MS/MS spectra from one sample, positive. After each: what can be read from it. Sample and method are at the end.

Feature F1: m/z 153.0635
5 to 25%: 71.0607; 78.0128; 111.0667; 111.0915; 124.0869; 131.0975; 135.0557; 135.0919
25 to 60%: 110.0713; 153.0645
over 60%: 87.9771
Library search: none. No confident formula. Elutes at 5.7 min.

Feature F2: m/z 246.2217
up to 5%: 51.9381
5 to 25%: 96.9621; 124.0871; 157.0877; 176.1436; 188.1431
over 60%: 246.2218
Peaks explained: 188.1431 C13H18N+, 176.1436 C12H18N+. Best ion formula, uncertain: C17H28N+. Elutes at 5.8 min.

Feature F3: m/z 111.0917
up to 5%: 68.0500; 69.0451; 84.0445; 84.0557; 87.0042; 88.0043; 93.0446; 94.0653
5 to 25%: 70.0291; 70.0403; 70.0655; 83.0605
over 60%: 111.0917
The ion is C6H11N2+. A better scan would help confirm this. (p = 0.98). Elutes at 5.8 min.

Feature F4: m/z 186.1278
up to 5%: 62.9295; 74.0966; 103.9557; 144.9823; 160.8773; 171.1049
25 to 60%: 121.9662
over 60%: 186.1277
Reads as inorganic or metal-containing ion. (p = 0.80). Elutes at 5.8 min.

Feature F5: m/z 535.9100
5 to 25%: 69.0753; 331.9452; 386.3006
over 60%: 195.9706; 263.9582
Reads as inorganic or metal-containing ion. (p = 0.80). Elutes at 5.8 min.

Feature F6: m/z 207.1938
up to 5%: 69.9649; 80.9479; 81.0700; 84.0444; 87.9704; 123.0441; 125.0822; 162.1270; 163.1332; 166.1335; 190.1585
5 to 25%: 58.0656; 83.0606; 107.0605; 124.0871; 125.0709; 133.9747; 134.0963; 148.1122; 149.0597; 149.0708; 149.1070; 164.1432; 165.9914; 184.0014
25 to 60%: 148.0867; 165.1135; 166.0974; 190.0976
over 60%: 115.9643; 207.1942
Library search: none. No confident formula. Elutes at 5.8 min.

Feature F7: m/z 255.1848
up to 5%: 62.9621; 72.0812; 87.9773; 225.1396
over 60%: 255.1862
Best ion formula, uncertain: C17H23N2+. (p = 0.62). Elutes at 5.8 min.
Possible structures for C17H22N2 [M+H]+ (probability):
- 4,4'-Methylenebis(N,N-dimethylaniline), CN(C)c1ccc(Cc2ccc(N(C)C)cc2)cc1, p=0.35
- none of these, p=0.65

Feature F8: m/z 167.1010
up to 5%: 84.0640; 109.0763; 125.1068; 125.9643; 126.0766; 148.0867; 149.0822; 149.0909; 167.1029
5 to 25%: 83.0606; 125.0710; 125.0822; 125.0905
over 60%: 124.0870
Ion C8H12N3O+, likely [M+H]+ of C8H11N3O; structure open. What was isolated is the M+1 isotope of that ion. (p = 0.73). Elutes at 5.8 min.

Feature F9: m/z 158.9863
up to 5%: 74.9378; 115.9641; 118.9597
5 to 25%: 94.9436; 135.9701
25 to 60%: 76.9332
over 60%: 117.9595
Reads as inorganic or metal-containing ion. (p = 0.80). Elutes at 6.1 min.

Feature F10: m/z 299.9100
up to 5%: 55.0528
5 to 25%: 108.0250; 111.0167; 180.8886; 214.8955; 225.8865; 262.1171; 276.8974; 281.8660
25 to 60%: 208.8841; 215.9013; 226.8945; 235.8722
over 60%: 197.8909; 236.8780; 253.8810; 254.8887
Reads as inorganic or metal-containing ion. (p = 0.80). Elutes at 6.3 min.

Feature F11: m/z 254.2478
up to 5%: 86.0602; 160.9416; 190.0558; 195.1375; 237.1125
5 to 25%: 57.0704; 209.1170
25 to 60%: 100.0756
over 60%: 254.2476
Best ion formula, uncertain: C16H32NO+. (p = 0.73). Elutes at 10.4 min.

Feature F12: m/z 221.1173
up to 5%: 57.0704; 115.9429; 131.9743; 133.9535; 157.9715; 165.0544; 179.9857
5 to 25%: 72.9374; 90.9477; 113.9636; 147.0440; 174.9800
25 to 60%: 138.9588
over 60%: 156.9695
Ion C13H17O3+, likely [M+H]+ of C13H16O3; structure open. Much of the strong signal is not assigned to this ion. Elutes at 10.5 min.

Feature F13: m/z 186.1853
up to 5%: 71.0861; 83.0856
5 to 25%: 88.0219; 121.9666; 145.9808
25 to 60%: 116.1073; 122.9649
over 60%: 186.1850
Ion C11H24NO+, likely [M+H]+ of C11H23NO; structure open. Elutes at 10.5 min.

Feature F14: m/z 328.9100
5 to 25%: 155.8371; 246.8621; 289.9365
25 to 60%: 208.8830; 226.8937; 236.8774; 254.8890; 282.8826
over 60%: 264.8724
Reads as inorganic or metal-containing ion. (p = 0.80). Elutes at 10.5 min.

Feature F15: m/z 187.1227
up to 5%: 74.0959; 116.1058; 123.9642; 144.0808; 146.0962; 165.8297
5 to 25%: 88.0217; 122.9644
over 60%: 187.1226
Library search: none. No confident formula. Elutes at 10.6 min.

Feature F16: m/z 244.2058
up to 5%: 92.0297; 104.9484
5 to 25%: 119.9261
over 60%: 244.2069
Best ion formula, uncertain: C17H26N+. Elutes at 10.7 min.

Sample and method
MS platform: Q Exactive
Study design: Rat cecum samples from a genome-wide mapping study of host gene and gut microbiome interaction, with effects on behavior, microbiome and metabolome. Samples were run in plates with wash, blank and standard-mix injections between them.
Run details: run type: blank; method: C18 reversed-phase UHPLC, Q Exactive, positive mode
Data set: SEED - Rat Cecum
MassIVE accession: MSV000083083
